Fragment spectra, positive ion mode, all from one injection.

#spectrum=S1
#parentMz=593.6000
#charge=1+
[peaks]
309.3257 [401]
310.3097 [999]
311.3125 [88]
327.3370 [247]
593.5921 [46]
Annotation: Likely CCCCCCCCCCCCCCCCCC(=O)NCCNC(=O)CCCCCCCCCCCCCCCCC or a close isomer (C38H76N2O2, [M+H]+). Class: Fatty Acyls. (p = 0.75). Elutes at 7.5 min.
Assigned peaks: 593.5921: precursor; 327.3370: C20H43N2O+; 310.3097: C20H40NO+; 309.3257: C20H41N2+
Candidates for C38H76N2O2 [M+H]+, with the chance of each: CCCCCCCCCCCCCCCCCC(=O)NCCNC(=O)CCCCCCCCCCCCCCCCC (0.75); other (0.25)

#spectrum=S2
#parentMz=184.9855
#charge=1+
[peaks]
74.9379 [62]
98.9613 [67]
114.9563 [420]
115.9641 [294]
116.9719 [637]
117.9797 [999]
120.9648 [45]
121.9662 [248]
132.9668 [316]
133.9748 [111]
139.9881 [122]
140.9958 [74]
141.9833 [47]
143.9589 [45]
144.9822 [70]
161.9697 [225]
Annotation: Likely inorganic or metal-containing ion. (p = 0.80). Elutes at 7.5 min.

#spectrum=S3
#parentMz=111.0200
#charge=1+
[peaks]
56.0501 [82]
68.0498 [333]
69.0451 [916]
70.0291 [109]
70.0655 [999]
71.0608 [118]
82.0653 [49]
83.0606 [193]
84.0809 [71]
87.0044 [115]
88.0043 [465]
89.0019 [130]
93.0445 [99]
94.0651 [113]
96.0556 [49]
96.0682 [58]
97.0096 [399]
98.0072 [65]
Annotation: No annotation. Elutes at 7.5 min.

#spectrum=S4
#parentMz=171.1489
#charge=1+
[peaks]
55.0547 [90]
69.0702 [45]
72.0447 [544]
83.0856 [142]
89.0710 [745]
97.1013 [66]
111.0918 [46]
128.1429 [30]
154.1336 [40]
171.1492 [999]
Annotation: Likely formula C9H18N2O ([M+H]+, ion C9H19N2O+). (p = 0.89). Elutes at 7.5 min.
Assigned peaks: 171.1492: precursor; 128.1429: C8H18N+ (loss of HNCO); 111.0918: C6H11N2+ (loss of C3H8O); 97.1013: C7H13+ (loss of C2H6N2O); 89.0710: C3H9N2O+ (loss of C6H10); 83.0856: C6H11+ (loss of C3H8N2O); 72.0447: C3H6NO+ (loss of C6H13N); 69.0702: C5H9+; 55.0547: C4H7+
Candidates for C9H18N2O [M+H]+, with the chance of each: 3-Cyclohexyl-1,1-dimethylurea, CN(C)C(=O)NC1CCCCC1 (0.28); other (0.72)

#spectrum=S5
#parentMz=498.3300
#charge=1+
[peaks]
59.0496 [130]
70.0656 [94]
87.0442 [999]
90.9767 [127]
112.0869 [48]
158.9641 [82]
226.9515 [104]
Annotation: Likely formula C23H44O10 ([M+NH4]+, ion C23H48NO10+). (p = 0.74). Elutes at 7.5 min.
Assigned peaks: 87.0442: C4H7O2+; 59.0496: C3H7O+
Candidates for C23H44O10 [M+NH4]+, with the chance of each: CC(=O)OCCOCC(C)OCC(C)OCC(C)OCC(C)OCC(C)OCCOC(C)=O (in silico) (0.06); CC(COC(C)COC(C)COC(C)COC(C)COC(C)COC(C)COC=O)OC=O (in silico) (0.05); other (0.89)

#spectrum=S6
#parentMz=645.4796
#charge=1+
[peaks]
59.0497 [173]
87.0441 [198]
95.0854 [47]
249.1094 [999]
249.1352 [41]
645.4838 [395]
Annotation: Fragments with one fitting formula: 87.0441 C4H7O2+, 59.0497 C3H7O+. Elutes at 7.5 min.

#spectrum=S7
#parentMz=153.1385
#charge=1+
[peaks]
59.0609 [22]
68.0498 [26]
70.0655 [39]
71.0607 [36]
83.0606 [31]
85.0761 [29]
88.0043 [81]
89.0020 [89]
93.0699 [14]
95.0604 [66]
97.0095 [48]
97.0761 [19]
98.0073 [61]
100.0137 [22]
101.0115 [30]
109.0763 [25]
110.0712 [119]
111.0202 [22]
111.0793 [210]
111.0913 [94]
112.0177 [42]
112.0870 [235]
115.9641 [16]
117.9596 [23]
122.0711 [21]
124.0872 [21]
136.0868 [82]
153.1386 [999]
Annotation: Ion formula C9H17N2+; adduct and structure open. A better scan would help confirm this. Elutes at 7.5 min.

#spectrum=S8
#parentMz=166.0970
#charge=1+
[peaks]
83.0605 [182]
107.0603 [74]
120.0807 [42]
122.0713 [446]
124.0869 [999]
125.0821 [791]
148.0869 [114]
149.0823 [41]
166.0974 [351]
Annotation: Likely formula C8H11N3O ([M+H]+, ion C8H12N3O+). (p = 0.88). Elutes at 7.6 min.
Assigned peaks: 166.0974: precursor; 148.0869: C8H10N3+ (loss of H2O); 124.0869: C6H10N3+ (loss of C2H2O); 122.0713: C6H8N3+ (loss of C2H4O); 107.0603: C6H7N2+ (loss of C2H5NO); 83.0605: C4H7N2+ (loss of C4H5NO)
Candidates for C8H11N3O [M+H]+, with the chance of each: N-[(2-methylpyrimidin-4-yl)methyl]acetamide, CC(=O)NCc1ccnc(C)n1 (0.05); CC(=O)Cc1cnc(C)nc1N (in silico) (0.05); Cc1ncc(CCC=O)c(N)n1 (in silico) (0.03); other (0.87)

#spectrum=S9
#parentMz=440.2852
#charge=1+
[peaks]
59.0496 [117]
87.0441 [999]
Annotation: Candidate ion formulas, none certain: C20H42NO9+ (score 0.56, explains 86%). If right, neutral C20H38O9, [M+NH4]+. Assuming C20H42NO9+: main product ions: 87.0441 C4H7O2+, 59.0496 C3H7O+. Elutes at 7.6 min.

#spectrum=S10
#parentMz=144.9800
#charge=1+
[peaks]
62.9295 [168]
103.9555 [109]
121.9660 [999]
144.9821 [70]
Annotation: Likely inorganic or metal-containing ion. A better scan would help confirm this. (p = 0.66). Elutes at 7.6 min.

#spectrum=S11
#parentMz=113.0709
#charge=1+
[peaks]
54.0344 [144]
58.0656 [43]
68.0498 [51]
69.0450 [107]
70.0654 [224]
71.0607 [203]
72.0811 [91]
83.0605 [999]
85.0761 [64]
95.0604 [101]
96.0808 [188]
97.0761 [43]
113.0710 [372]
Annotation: Likely formula C5H8N2O ([M+H]+, ion C5H9N2O+). (p = 0.78). Elutes at 7.6 min.
Assigned peaks: 113.0710: precursor; 95.0604: C5H7N2+ (loss of H2O); 85.0761: C4H9N2+ (loss of CO); 83.0605: C4H7N2+ (loss of CH2O); 71.0607: C3H7N2+ (loss of C2H2O); 70.0654: C4H8N+ (loss of HNCO); 69.0450: C3H5N2+ (loss of C2H4O); 68.0498: C4H6N+ (loss of CH3NO); 58.0656: C3H8N+ (loss of C2HNO); 54.0344: C3H4N+ (loss of C2H5NO)

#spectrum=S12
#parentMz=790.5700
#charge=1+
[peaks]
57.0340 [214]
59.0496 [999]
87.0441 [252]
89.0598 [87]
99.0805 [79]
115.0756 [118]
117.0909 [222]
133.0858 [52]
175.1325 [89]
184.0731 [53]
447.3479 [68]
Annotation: Likely the lipid PC O-36:4 (C44H82NO7P, [M+Na]+). This ion alone may not settle the call. (p = 0.76). Elutes at 7.6 min.
Assigned peaks: 447.3479: C28H47O4+; 175.1325: C9H19O3+; 117.0909: C6H13O2+; 115.0756: C6H11O2+; 99.0805: C6H11O+; 87.0441: C4H7O2+; 59.0496: C3H7O+; 57.0340: C3H5O+

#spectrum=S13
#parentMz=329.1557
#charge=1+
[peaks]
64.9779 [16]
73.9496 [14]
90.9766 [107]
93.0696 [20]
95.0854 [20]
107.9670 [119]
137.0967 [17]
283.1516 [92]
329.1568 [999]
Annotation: Best ion formula, uncertain: C14H26NaO7+. This ion alone may not settle the call. Elutes at 7.6 min.

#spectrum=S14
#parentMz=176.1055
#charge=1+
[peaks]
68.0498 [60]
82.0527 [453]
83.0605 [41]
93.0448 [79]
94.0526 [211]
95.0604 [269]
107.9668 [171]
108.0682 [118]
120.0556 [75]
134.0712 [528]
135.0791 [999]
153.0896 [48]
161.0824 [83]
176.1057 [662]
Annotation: Best ion formula, uncertain: C11H14NO+. The call may need more than this one scan. Elutes at 7.6 min.

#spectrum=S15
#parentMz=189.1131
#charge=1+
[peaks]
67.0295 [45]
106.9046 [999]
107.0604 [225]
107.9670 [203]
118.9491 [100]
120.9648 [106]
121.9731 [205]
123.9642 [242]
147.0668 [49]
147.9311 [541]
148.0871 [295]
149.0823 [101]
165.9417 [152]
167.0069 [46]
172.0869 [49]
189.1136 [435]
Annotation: Best ion formula, uncertain: C10H13N4+. The call may need more than this one scan. Some main peaks are unassigned, so the spectrum may be mixed. Elutes at 7.6 min.

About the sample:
Organism: Homo sapiens
Mass spectrometer: Q Exactive
Run details: method: C18 positive ESI, Q Exactive; clinical group: healthy; material: anal region; extract: ethanol-water (9:1)
Data set: Amerindians UrbanizationGradient
